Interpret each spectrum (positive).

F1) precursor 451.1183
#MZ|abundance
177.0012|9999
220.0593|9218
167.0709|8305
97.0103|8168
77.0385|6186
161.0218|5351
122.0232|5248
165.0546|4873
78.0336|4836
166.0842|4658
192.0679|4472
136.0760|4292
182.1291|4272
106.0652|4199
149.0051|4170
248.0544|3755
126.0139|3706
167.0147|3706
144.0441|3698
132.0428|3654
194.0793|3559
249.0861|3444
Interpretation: Small ions: 136.0760 C8H10NO+, 106.0652 C7H8N+, 78.0336 C5H4N+, 77.0385 C6H5+. Often a marker: 136.0760 (tyrosine immonium); isomers are possible. No formula scored well. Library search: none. RT = 3.4 min

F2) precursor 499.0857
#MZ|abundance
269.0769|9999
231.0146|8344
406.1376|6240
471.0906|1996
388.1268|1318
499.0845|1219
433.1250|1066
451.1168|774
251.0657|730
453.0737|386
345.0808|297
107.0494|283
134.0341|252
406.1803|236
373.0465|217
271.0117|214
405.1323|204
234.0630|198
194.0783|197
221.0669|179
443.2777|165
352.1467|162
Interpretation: Best ion formula, uncertain: C20H23N2O9S2+. Estimated probability 0.66. RT = 3.4 min.
Candidates for C20H22N2O9S2 [M+H]+, with the chance of each: Pretrichodermamide A, COc1ccc(C2SSC34CC5(O)C(O)C=CC(O)C5ON3C(=O)C2NC4=O)c(O)c1OC: 45%; not listed: 55%
Assigned peaks: 231.0146 C9H11O3S2+; 388.1268 C19H20N2O7+•; 406.1376 C19H22N2O8+•; 433.1250 C20H21N2O9+ loss of H2S2; 451.1168 C20H23N2O8S+ loss of OS; 499.0845 C20H23N2O9S2+ (precursor)

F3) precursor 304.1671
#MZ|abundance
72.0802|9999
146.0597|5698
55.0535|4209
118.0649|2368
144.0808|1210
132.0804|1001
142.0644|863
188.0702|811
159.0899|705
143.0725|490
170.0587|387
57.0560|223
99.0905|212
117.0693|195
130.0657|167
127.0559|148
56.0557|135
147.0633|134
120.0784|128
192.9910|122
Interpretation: [M+H]+ of C16H21N3O3; probably Val-trp, CC(C)C(N)C(=O)NC(Cc1c[nH]c2ccccc12)C(=O)O or a near isomer. Class: Carboxylic acids and derivatives. Estimated probability 0.85. RT = 2.7 min.
Candidates for C16H21N3O3 [M+H]+, with the chance of each: Val-trp, CC(C)C(N)C(=O)NC(Cc1c[nH]c2ccccc12)C(=O)O: 85%; not listed: 15%
Assigned peaks: 55.0535 C4H7+; 72.0802 C4H10N+; 118.0649 C8H8N+; 132.0804 C9H10N+; 142.0644 C10H8N+; 144.0808 C10H10N+; 146.0597 C9H8NO+; 188.0702 C11H10NO2+

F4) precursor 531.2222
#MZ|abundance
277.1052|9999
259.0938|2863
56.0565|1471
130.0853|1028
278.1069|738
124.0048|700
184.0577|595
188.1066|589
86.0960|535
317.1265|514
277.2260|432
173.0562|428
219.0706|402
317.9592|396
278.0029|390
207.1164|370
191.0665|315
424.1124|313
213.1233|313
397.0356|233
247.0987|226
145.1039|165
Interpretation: Best ion formula, uncertain: C26H36NaO10+. A better scan would help confirm this. Estimated probability 0.89. RT = 3.2 min.
Assigned peaks: 173.0562 C9H10NaO2+; 259.0938 C13H16NaO4+

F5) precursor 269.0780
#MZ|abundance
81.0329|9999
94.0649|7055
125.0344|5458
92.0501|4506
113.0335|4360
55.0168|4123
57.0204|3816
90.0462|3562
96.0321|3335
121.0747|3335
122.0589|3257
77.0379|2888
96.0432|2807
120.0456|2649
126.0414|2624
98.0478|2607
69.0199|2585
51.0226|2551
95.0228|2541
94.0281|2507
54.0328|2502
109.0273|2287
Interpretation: Candidate ion formulas, none certain: C11H13N2O6+ 0.72. Top candidate: [M+H]+ of C11H12N2O6. Assuming C11H13N2O6+: assigned ions: 125.0344 C5H5N2O2+, 122.0589 C7H8NO+, 121.0747 C7H9N2+, 113.0335 C4H5N2O2+, 109.0273 C6H5O2+, 96.0432 C5H6NO+, 95.0228 C4H3N2O+, 94.0649 C6H8N+, 94.0281 C5H4NO+, 92.0501 C6H6N+, 81.0329 C5H5O+, 77.0379 C6H5+, 55.0168 C3H3O+, 54.0328 C3H4N+, 51.0226 C4H3+. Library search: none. RT = 3.3 min

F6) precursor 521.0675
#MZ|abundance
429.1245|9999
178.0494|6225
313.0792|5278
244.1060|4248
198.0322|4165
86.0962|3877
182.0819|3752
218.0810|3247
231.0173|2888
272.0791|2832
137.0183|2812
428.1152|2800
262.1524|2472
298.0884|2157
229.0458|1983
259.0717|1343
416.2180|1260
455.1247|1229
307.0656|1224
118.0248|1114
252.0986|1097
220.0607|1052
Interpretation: Small ions: 86.0962 C5H12N+. Often a marker: 86.0962 (leucine or isoleucine immonium); isomers are possible. No formula scored well. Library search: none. RT = 3.3 min

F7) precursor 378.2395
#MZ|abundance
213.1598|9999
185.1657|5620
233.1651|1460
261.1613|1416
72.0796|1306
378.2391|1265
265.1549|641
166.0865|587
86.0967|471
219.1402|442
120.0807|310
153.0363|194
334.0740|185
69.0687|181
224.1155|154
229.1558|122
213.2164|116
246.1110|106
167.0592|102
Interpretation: Likely formula C20H31N3O4 ([M+H]+, ion C20H32N3O4+). Class: Polypeptides. A better scan would help confirm this. Estimated probability 0.93. RT = 3.3 min.
Candidates for C20H31N3O4 [M+H]+, with the chance of each: Ile-Val-Phe, CCC(C)C(N)C(=O)NC(C(=O)NC(Cc1ccccc1)C(=O)O)C(C)C: 23%; not listed: 77%
Assigned peaks: 86.0967 C5H12N+; 166.0865 C9H12NO2+; 213.1598 C11H21N2O2+; 233.1651 C14H21N2O+; 265.1549 C14H21N2O3+; 378.2391 C20H32N3O4+ (precursor)

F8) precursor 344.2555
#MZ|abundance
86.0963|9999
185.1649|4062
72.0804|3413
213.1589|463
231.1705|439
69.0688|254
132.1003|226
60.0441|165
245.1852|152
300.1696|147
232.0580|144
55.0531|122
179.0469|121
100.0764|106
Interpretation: Tentatively Val-Leu-Ile, CCC(C)C(NC(=O)C(CC(C)C)NC(=O)C(N)C(C)C)C(=O)O or a related isomer (C17H33N3O4, [M+H]+). Class: Polypeptides. Estimated probability 0.52. RT = 3.0 min.
Candidates for C17H33N3O4 [M+H]+, with the chance of each: Val-Ile-Ile, CCC(C)C(NC(=O)C(NC(=O)C(N)C(C)C)C(C)CC)C(=O)O: 6%; Val-Ile-Leu, CCC(C)C(NC(=O)C(N)C(C)C)C(=O)NC(CC(C)C)C(=O)O: 4%; Val-Leu-Ile, CCC(C)C(NC(=O)C(CC(C)C)NC(=O)C(N)C(C)C)C(=O)O: 3%; not listed: 87%
Assigned peaks: 72.0804 C4H10N+; 86.0963 C5H12N+; 185.1649 C10H21N2O+; 213.1589 C11H21N2O2+; 231.1705 C11H23N2O3+

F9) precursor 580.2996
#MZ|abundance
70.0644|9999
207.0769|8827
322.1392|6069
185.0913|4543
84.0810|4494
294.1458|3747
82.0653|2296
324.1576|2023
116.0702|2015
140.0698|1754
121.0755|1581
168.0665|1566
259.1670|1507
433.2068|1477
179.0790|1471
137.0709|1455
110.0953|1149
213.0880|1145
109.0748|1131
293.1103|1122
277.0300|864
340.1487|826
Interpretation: Likely formula C27H41N5O9 ([M+H]+, ion C27H42N5O9+). Estimated probability 0.89. RT = 3.0 min.
Assigned peaks: 70.0644 C4H8N+; 82.0653 C5H8N+; 84.0810 C5H10N+; 109.0748 C6H9N2+; 110.0953 C7H12N+; 116.0702 C5H10NO2+; 121.0755 C7H9N2+; 137.0709 C7H9N2O+; 140.0698 C7H10NO2+; 185.0913 C8H13N2O3+; 207.0769 C10H11N2O3+; 213.0880 C12H11N3O+•; 259.1670 C15H21N3O+•; 277.0300 C8H9N2O9+; 322.1392 C15H20N3O5+; 324.1576 C20H22NO3+; 340.1487 C15H22N3O6+; 433.2068 C21H29N4O6+

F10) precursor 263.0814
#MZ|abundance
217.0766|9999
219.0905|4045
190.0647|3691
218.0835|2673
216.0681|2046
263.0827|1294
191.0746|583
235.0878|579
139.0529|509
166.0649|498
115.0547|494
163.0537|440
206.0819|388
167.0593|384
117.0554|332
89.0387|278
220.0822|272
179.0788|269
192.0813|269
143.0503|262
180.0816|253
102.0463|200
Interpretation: Best ion formula, uncertain: C16H11N2O2+. Estimated probability 0.66. RT = 3.4 min.
Assigned peaks: 115.0547 C9H7+; 139.0529 C11H7+; 163.0537 C13H7+; 166.0649 C12H8N+ loss of C4H3NO2; 190.0647 C14H8N+ loss of C2H3NO2; 216.0681 C15H8N2+•; 217.0766 C15H9N2+ loss of CH2O2; 218.0835 C15H10N2+•; 219.0905 C15H11N2+ loss of CO2; 263.0827 C16H11N2O2+ (precursor)

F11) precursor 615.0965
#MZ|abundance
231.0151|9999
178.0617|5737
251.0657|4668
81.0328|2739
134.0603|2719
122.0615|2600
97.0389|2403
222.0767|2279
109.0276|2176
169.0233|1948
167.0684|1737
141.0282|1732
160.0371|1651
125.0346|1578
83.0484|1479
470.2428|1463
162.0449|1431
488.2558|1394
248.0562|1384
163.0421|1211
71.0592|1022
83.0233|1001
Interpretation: Small ions: 169.0233 C6H5N2O4+, 141.0282 C5H5N2O3+, 97.0389 C4H5N2O+, 83.0233 C3H3N2O+. No formula scored well. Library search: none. RT = 3.5 min

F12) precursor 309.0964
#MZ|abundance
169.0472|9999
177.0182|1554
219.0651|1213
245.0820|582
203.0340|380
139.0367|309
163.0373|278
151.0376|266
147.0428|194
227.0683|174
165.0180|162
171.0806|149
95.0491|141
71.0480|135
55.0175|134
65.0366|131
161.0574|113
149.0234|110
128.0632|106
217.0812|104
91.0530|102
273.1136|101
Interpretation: Best ion formula, uncertain: C13H18NaO7+. A better scan would help confirm this. Estimated probability 0.75. RT = 2.8 min.
Assigned peaks: 169.0472 C6H10NaO4+; 219.0651 C12H11O4+ loss of CH7NaO3

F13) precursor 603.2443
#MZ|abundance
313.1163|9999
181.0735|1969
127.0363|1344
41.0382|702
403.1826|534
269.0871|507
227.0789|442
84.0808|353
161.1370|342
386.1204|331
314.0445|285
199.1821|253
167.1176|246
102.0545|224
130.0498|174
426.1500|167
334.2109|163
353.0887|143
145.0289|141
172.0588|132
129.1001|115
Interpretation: Likely formula C15H18N2O4 ([2M+Na]+, ion C30H36N4NaO8+). Class: Carboxylic acids and derivatives. Another ion of the same compound would help confirm this. Estimated probability 0.88. RT = 3.5 min.
Assigned peaks: 41.0382 C3H5+; 127.0363 C4H8NaO3+; 181.0735 C10H10N2Na+; 227.0789 C11H12N2NaO2+; 269.0871 C10H13N4O5+

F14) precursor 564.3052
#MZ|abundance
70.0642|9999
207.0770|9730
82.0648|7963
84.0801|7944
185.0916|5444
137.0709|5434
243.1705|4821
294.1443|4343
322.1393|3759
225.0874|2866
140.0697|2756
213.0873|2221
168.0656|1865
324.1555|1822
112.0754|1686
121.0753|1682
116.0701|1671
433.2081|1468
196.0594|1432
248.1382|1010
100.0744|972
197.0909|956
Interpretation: Tentatively CCC(C)C1NC(=O)C2CCCCN2C(=O)C2CCCN2C(=O)CC(C(=O)O)NC(=O)C2CC(CCN2)OC1=O or a related isomer (C27H41N5O8, [M+H]+). Estimated probability 0.51. RT = 3.5 min.
Candidates for C27H41N5O8 [M+H]+, with the chance of each: CCC(C)C1NC(=O)C2CCCCN2C(=O)C2CCCN2C(=O)CC(C(=O)O)NC(=O)C2CC(CCN2)OC1=O: 23%; not listed: 77%
Assigned peaks: 70.0642 C4H8N+; 82.0648 C5H8N+; 84.0801 C5H10N+; 112.0754 C6H10NO+; 116.0701 C5H10NO2+; 121.0753 C7H9N2+; 137.0709 C7H9N2O+; 140.0697 C7H10NO2+; 168.0656 C8H10NO3+; 185.0916 C8H13N2O3+; 196.0594 C9H10NO4+; 197.0909 C9H13N2O3+; 207.0770 C10H11N2O3+; 213.0873 C9H13N2O4+; 225.0874 C10H13N2O4+; 243.1705 C12H23N2O3+; 248.1382 C13H18N3O2+; 294.1443 C14H20N3O4+; 322.1393 C15H20N3O5+; 324.1555 C15H22N3O5+; 433.2081 C21H29N4O6+

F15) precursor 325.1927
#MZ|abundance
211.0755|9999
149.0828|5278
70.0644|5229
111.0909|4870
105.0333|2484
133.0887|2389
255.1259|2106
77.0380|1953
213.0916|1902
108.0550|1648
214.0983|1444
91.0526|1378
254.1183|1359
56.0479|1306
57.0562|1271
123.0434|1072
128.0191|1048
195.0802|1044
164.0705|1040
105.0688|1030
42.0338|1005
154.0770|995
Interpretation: Candidate ion formulas, none certain: C20H25N2O2+ 0.82. Assuming C20H25N2O2+: fragment formulas: 254.1183 C16H16NO2+, 213.0916 C14H13O2+, 211.0755 C14H11O2+, 195.0802 C14H11O+, 164.0705 C9H10NO2+, 123.0434 C7H7O2+, 111.0909 C6H11N2+, 105.0688 C8H9+, 105.0333 C7H5O+, 77.0380 C6H5+, 70.0644 C4H8N+, 42.0338 C2H4N+. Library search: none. RT = 3.5 min

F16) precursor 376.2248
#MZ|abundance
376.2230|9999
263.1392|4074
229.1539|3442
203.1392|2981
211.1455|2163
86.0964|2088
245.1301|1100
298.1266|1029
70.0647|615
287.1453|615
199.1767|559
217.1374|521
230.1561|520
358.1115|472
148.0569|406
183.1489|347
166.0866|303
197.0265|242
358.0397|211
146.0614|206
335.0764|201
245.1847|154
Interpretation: Likely formula C20H29N3O4 ([M+H]+, ion C20H30N3O4+). Estimated probability 0.80. RT = 3.4 min.
Candidates for C20H29N3O4 [M+H]+, with the chance of each: Ile-Pro-Phe, CCC(C)C(N)C(=O)N1CCCC1C(=O)NC(Cc1ccccc1)C(=O)O: 22%; Leu-Pro-Phe, CC(C)CC(N)C(=O)N1CCCC1C(=O)NC(Cc1ccccc1)C(=O)O: 19%; Phe-Pro-Ile, CCC(C)C(NC(=O)C1CCCN1C(=O)C(N)Cc1ccccc1)C(=O)O: 8%; not listed: 51%
Assigned peaks: 70.0647 C4H8N+; 86.0964 C5H12N+; 166.0866 C9H12NO2+; 183.1489 C10H19N2O+; 203.1392 C9H19N2O3+; 229.1539 C11H21N2O3+; 263.1392 C14H19N2O3+; 376.2230 C20H30N3O4+ (precursor)

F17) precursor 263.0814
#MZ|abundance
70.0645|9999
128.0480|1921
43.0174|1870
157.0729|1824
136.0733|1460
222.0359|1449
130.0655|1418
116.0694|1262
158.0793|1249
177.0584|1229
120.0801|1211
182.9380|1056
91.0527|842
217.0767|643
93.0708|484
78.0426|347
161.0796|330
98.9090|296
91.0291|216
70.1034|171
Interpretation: Best ion formula, uncertain: C14H12N2NaO2+. Another ion of the same compound would help confirm this. Estimated probability 0.62. RT = 2.7 min.
Assigned peaks: 43.0174 C2H3O+; 70.0645 C4H8N+; 120.0801 C8H10N+; 130.0655 C9H8N+

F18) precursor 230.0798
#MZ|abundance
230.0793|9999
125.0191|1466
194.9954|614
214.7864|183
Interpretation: Best ion formula, uncertain: C11H13NNaO3+. A better scan would help confirm this. RT = 3.0 min

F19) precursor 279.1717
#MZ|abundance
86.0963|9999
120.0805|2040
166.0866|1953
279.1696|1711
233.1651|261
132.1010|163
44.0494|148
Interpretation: Tentatively H-Leu-Phe-OH, CC(C)CC(N)C(=O)NC(Cc1ccccc1)C(=O)O or a related isomer (C15H22N2O3, [M+H]+). Class: Carboxylic acids and derivatives. Estimated probability 0.53. RT = 2.9 min.
Candidates for C15H22N2O3 [M+H]+, with the chance of each: H-Leu-Phe-OH, CC(C)CC(N)C(=O)NC(Cc1ccccc1)C(=O)O: 53%; H-Ile-Phe, CCC(C)C(N)C(=O)NC(Cc1ccccc1)C(=O)O: 6%; not listed: 41%
Assigned peaks: 86.0963 C5H12N+; 120.0805 C8H10N+; 166.0866 C9H12NO2+; 279.1696 C15H23N2O3+ (precursor)

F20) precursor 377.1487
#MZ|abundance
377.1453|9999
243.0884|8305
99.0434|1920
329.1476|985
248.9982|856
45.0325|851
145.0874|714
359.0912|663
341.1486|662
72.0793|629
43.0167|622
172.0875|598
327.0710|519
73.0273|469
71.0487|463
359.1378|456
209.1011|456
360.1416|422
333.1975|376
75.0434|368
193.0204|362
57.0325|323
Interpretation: [M+H]+ of C17H20N4O6; best candidate, uncertain: Riboflavin, Cc1cc2nc3c(=O)[nH]c(=O)nc-3n(CC(O)C(O)C(O)CO)c2cc1C. Class: Pteridines and derivatives. Estimated probability 0.56. RT = 2.7 min.
Candidates for C17H20N4O6 [M+H]+, with the chance of each: Riboflavin, Cc1cc2nc3c(=O)[nH]c(=O)nc-3n(CC(O)C(O)C(O)CO)c2cc1C: 56%; Cc1ccc2c(nc3c(=O)[nH]c(=O)nc-3n2CC(O)C(O)C(O)CO)c1C: 6%; not listed: 38%
Assigned peaks: 45.0325 C2H5O+; 71.0487 C4H7O+; 73.0273 C3H5O2+; 75.0434 C3H7O2+; 99.0434 C5H7O2+; 243.0884 C14H13NO3+•; 377.1453 C17H21N4O6+ (precursor)

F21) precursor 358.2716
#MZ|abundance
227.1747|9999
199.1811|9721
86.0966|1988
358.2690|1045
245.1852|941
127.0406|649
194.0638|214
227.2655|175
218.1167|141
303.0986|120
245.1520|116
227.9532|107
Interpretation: Likely formula C18H35N3O4 ([M+H]+, ion C18H36N3O4+). Estimated probability 0.96. RT = 3.3 min.
Candidates for C18H35N3O4 [M+H]+, with the chance of each: Leu-leu-leu, CC(C)CC(N)C(=O)NC(CC(C)C)C(=O)NC(CC(C)C)C(=O)O: 17%; Ile-Ile-Ile, CCC(C)C(N)C(=O)NC(C(=O)NC(C(=O)O)C(C)CC)C(C)CC: 3%; not listed: 80%
Assigned peaks: 86.0966 C5H12N+; 199.1811 C11H23N2O+; 227.1747 C12H23N2O2+; 245.1852 C12H25N2O3+; 358.2690 C18H36N3O4+ (precursor)

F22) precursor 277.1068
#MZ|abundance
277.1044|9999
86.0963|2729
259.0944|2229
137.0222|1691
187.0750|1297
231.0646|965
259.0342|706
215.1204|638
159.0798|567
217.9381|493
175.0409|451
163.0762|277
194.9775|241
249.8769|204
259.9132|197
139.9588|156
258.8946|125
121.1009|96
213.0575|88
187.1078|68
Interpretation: Losses from the precursor: H2O to 259.0944. Small ions: 86.0963 C5H12N+. Often a marker: 86.0963 (leucine or isoleucine immonium); isomers are possible. No formula scored well. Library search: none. RT = 3.1 min

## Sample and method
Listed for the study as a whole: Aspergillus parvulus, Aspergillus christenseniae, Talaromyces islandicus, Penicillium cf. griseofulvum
Acquired on: 6545 Q-TOF LC/MS
Data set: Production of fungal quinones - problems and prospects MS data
